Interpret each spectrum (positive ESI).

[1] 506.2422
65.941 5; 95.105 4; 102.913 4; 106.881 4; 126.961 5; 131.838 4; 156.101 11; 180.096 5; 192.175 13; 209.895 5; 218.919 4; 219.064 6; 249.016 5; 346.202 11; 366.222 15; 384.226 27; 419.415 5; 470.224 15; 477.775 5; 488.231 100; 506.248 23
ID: Neutral losses: H2O to 488.231. By mass alone: 156.101 C8H14NO2+. No formula scored well. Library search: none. Eluted at 6.0 min.

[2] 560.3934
182.153 100 (C11H20NO+); 528.370 9; 560.393 25 (C33H54NO6+ (precursor))
ID: Best ion formula, uncertain: C33H54NO6+. Confidence 0.77. Eluted at 6.1 min.

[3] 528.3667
182.154 100 (C11H20NO+); 510.328 5
ID: Best ion formula, uncertain: C32H50NO5+. Confidence 0.73. Eluted at 6.0 min.

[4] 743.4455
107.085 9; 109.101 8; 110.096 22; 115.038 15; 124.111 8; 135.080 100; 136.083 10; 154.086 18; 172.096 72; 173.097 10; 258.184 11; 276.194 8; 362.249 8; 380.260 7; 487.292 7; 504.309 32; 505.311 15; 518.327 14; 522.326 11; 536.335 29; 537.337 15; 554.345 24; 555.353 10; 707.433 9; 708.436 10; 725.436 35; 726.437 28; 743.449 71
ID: By mass alone: 172.096 C8H14NO3+, 154.086 C8H12NO2+, 135.080 C9H11O+, 124.111 C8H14N+, 115.038 C5H7O3+, 110.096 C7H12N+, 109.101 C8H13+, 107.085 C8H11+. No formula scored well. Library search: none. Eluted at 6.1 min.

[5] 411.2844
393.273 25 (C22H37N2O4+ loss of H2O); 394.277 11; 395.278 1; 411.284 100 (C22H39N2O5+ (precursor))
ID: Ion C22H39N2O5+, likely [M+H]+ of C22H38N2O5; structure open. Confidence 0.75. Eluted at 5.7 min.

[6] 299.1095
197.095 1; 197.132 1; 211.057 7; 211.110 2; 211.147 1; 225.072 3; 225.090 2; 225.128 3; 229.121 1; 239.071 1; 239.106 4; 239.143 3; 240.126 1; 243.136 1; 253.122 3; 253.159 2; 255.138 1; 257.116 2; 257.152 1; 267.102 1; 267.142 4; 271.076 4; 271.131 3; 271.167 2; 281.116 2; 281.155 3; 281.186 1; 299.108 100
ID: Best ion formula, uncertain: C12H20NaO7+. A better scan would help confirm this. Eluted at 6.1 min.

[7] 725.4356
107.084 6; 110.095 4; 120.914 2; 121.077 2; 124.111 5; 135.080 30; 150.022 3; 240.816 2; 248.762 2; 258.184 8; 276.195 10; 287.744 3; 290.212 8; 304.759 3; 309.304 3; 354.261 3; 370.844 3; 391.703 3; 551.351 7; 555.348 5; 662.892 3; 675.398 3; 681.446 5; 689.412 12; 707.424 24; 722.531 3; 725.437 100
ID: Neutral losses: H2O to 707.424, CO2 to 681.446. By mass alone: 135.080 C9H11O+, 124.111 C8H14N+. No formula scored well. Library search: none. Eluted at 6.0 min.

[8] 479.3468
62.911 4; 86.009 5; 123.080 4 (C8H11O+); 140.989 5; 170.117 4 (C9H16NO2+); 184.134 8; 210.149 7; 227.207 5; 267.119 4; 291.140 4; 335.116 4; 361.164 6; 417.192 5; 429.309 34 (C26H41N2O3+ loss of CH6O2); 435.164 8; 447.320 100 (C26H43N2O4+ loss of CH4O); 461.184 11
ID: Best ion formula, uncertain: C27H47N2O5+. A better scan would help confirm this. Confidence 0.79. Eluted at 6.0 min.

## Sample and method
MS platform: Q Exactive
Sample metadata: run type: standard
Project: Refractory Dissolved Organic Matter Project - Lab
